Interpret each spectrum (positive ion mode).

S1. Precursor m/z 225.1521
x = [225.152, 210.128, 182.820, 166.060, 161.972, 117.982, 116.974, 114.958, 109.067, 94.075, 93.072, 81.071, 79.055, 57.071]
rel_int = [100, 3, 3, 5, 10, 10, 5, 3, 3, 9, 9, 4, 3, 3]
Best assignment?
No formula scored well. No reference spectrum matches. Observed at 373 s.

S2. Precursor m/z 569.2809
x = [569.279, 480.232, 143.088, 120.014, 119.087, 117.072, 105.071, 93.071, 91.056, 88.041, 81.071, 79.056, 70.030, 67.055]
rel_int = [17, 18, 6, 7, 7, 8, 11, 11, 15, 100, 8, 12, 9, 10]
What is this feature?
Fragments with one fitting formula: 70.030 C3H4NO+, 67.055 C5H7+. No formula scored well. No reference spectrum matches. Observed at 367 s.

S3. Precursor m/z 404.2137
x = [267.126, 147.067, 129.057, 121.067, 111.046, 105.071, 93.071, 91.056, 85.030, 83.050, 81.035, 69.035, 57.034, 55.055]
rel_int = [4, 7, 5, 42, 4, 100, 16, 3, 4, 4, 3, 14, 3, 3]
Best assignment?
Ion formula probably C19H34NO6S+. A better scan would help confirm this. Much of the strong signal is not assigned to this ion. Observed at 378 s.

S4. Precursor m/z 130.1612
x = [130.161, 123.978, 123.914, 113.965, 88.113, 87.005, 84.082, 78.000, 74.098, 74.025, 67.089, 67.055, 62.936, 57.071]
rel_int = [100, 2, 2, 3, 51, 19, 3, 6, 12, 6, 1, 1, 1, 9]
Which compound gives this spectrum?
Mass differences fit C3H6 to 88.113, C4H8 to 74.098. Fragments with one fitting formula: 88.113 C5H14N+, 74.098 C4H12N+, 57.071 C4H9+. No formula scored well. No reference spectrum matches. Observed at 377 s.

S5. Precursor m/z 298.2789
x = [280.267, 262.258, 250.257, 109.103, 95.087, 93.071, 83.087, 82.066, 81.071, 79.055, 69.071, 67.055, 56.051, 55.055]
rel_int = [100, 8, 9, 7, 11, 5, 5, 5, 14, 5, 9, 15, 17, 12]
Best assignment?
Mass differences fit H2O to 280.267. Fragments with one fitting formula: 83.087 C6H11+, 69.071 C5H9+, 67.055 C5H7+, 56.051 C3H6N+, 55.055 C4H7+. No formula scored well. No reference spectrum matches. Observed at 386 s.

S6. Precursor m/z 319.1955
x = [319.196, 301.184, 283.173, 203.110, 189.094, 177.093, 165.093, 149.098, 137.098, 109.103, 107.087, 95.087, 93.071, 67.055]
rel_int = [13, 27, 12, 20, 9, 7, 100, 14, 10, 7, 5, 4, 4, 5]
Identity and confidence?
Mass differences fit H2O to 301.184, 2 H2O to 283.173. Fragments with one fitting formula: 67.055 C5H7+. Candidate ion formulas, none certain: C16H31O4S+, score 0.19. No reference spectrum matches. Observed at 372 s.

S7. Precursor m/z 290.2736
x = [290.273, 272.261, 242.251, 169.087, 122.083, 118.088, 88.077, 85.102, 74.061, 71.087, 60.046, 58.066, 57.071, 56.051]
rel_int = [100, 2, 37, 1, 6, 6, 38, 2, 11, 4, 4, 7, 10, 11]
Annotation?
Fragments with one fitting formula: 74.061 C3H8NO+, 71.087 C5H11+, 60.046 C2H6NO+, 58.066 C3H8N+, 57.071 C4H9+, 56.051 C3H6N+. No formula scored well. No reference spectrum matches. Observed at 367 s.

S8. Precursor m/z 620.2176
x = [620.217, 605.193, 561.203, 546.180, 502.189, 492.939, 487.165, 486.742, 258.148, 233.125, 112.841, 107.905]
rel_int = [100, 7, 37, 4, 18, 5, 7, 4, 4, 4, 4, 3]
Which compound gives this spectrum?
Candidate ion formulas, none certain: C26H38NO16+, score 0.14. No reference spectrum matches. Observed at 385 s.

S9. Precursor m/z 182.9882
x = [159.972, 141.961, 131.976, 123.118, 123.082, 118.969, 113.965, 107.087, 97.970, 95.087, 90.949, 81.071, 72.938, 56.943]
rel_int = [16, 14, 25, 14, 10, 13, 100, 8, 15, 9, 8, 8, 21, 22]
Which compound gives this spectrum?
Reads as inorganic or metal-containing ion. Estimated probability 0.80. Observed at 378 s.

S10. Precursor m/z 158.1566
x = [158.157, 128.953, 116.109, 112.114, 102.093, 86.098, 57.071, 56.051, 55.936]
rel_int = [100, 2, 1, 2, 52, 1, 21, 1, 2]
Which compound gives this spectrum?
Mass differences fit C4H8 to 102.093. Fragments with one fitting formula: 57.071 C4H9+. No formula scored well. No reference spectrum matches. Observed at 368 s.

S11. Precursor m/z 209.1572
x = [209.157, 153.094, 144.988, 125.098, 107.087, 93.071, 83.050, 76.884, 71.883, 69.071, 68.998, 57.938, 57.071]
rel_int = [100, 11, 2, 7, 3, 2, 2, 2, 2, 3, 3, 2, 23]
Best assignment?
Mass differences fit C4H8 to 153.094. No formula scored well. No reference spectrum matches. Observed at 368 s.

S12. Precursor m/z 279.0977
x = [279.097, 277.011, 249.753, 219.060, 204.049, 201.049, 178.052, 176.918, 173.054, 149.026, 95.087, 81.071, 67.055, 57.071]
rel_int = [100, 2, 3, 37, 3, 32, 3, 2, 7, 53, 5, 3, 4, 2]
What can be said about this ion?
Mass differences fit C6H6 to 201.049. Fragments with one fitting formula: 81.071 C6H9+, 67.055 C5H7+. No formula scored well. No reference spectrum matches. Observed at 377 s.

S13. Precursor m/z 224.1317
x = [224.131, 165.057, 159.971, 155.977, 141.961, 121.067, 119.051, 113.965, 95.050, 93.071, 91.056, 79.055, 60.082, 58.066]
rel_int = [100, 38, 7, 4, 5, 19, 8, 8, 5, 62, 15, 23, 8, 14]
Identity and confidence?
Mass differences fit C3H9N to 165.057. Fragments with one fitting formula: 60.082 C3H10N+, 58.066 C3H8N+. No formula scored well. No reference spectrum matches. Observed at 377 s.

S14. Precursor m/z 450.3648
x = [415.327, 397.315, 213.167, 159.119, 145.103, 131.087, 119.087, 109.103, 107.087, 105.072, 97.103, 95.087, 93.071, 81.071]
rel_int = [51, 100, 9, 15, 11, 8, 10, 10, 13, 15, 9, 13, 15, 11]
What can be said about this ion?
Mass differences fit H2O + NH3 to 415.327. Fragments with one fitting formula: 93.071 C7H9+, 81.071 C6H9+. No formula scored well. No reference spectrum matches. Observed at 392 s.

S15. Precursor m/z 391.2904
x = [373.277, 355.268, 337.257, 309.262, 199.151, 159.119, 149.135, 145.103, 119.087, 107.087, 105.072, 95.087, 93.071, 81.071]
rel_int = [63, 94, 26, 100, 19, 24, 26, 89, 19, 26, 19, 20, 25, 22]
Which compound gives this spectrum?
Mass differences fit 2 H2O to 355.268, 3 H2O to 337.257. Fragments with one fitting formula: 81.071 C6H9+. No formula scored well. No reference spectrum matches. Observed at 395 s.

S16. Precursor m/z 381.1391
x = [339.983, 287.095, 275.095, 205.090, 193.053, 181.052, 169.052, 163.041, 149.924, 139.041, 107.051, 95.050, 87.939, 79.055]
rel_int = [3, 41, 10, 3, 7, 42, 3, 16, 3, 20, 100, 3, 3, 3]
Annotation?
Candidate ion formulas, none certain: C20H21N4O2S+, score 0.27. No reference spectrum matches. Observed at 370 s.

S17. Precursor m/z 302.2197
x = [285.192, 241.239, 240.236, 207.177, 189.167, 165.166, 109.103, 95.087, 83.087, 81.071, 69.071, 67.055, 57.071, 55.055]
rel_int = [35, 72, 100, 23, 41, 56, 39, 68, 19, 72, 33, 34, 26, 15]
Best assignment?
Mass differences fit NH3 to 285.192. Fragments with one fitting formula: 81.071 C6H9+, 69.071 C5H9+, 67.055 C5H7+, 57.071 C4H9+, 55.055 C4H7+. No formula scored well. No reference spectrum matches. Observed at 366 s.

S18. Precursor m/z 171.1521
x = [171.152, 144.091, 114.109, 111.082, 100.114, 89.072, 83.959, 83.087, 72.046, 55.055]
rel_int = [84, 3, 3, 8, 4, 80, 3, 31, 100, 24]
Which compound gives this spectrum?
Fragments with one fitting formula: 83.087 C6H11+, 72.046 C3H6NO+, 55.055 C4H7+. No formula scored well. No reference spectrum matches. Observed at 385 s.

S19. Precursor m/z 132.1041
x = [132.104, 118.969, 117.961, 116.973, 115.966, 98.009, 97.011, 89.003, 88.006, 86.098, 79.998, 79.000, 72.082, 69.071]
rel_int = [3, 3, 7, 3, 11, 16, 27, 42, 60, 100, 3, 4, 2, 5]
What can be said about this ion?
Mass differences fit CH2O2 to 86.098. Fragments with one fitting formula: 86.098 C5H12N+, 69.071 C5H9+. Commonly read as 86.098 (leucine or isoleucine immonium), though other structures fit. No formula scored well. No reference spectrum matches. Observed at 386 s.

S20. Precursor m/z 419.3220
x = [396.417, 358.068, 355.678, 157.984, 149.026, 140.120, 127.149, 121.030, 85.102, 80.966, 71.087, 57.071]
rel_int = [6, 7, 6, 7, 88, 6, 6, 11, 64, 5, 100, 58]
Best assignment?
Fragments with one fitting formula: 127.149 C9H19+, 71.087 C5H11+, 57.071 C4H9+. No formula scored well. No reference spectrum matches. Observed at 374 s.

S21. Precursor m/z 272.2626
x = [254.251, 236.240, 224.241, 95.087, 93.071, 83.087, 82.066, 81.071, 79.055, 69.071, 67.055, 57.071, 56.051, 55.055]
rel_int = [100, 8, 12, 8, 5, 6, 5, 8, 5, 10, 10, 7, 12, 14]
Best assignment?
Mass differences fit H2O to 254.251. Fragments with one fitting formula: 69.071 C5H9+, 67.055 C5H7+, 57.071 C4H9+, 56.051 C3H6N+, 55.055 C4H7+. No formula scored well. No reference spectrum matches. Observed at 379 s.

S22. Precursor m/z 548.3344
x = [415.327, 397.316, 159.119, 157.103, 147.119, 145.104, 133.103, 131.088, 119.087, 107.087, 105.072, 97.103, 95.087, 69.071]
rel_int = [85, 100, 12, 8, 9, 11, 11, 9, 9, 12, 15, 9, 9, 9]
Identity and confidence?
Ion formula probably C27H51NO8P+. Observed at 395 s.

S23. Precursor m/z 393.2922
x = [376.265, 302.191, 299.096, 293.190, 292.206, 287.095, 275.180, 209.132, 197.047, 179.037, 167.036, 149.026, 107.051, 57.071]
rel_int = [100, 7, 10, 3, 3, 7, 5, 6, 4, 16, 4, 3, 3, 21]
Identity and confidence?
Mass differences fit NH3 to 376.265. Candidate ion formulas, none certain: C26H37N2O+, score 0.86. The first would be C26H36N2O as [M+H]+. Under C26H37N2O+: fragments: 376.265 C26H34NO+, 275.180 C21H23+, 209.132 C16H17+, 57.071 C4H9+. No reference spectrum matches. Observed at 394 s.

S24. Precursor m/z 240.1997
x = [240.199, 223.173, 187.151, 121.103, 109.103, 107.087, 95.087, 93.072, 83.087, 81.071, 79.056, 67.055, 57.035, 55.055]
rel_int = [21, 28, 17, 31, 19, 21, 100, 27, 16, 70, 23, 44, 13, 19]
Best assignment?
Mass differences fit NH3 to 223.173. No formula scored well. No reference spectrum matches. Observed at 368 s.

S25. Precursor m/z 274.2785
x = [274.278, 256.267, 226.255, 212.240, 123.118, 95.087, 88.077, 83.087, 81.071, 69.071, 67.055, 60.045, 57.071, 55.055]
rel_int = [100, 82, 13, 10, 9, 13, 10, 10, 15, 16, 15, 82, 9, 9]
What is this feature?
Mass differences fit H2O to 256.267. Fragments with one fitting formula: 69.071 C5H9+, 67.055 C5H7+, 60.045 C2H6NO+, 57.071 C4H9+, 55.055 C4H7+. No formula scored well. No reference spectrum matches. Observed at 383 s.

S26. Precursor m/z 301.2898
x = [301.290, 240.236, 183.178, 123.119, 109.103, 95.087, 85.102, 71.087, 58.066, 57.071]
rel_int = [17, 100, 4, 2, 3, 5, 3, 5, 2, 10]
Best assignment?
Fragments with one fitting formula: 71.087 C5H11+, 57.071 C4H9+. No formula scored well. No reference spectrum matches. Observed at 366 s.

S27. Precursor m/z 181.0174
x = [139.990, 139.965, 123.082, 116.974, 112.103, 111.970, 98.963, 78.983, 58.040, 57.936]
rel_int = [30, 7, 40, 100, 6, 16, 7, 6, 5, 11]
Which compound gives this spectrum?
Reads as inorganic or metal-containing ion. Estimated probability 0.80. Observed at 389 s.

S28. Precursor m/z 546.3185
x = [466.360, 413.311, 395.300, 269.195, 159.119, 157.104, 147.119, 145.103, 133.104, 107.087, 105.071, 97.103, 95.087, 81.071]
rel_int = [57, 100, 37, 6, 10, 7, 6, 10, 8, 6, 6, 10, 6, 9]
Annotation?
Mass differences fit SO3 to 466.360. Fragments with one fitting formula: 81.071 C6H9+. No formula scored well. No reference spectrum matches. Observed at 387 s.

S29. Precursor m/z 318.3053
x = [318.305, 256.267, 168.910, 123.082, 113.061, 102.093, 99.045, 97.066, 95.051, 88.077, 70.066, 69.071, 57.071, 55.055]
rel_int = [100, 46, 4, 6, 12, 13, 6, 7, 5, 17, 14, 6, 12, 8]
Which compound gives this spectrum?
Fragments with one fitting formula: 70.066 C4H8N+, 69.071 C5H9+, 57.071 C4H9+, 55.055 C4H7+. Commonly read as 70.066 (proline immonium), though other structures fit. No formula scored well. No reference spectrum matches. Observed at 367 s.

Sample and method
Species: Mus musculus
MS platform: Q Exactive
Study: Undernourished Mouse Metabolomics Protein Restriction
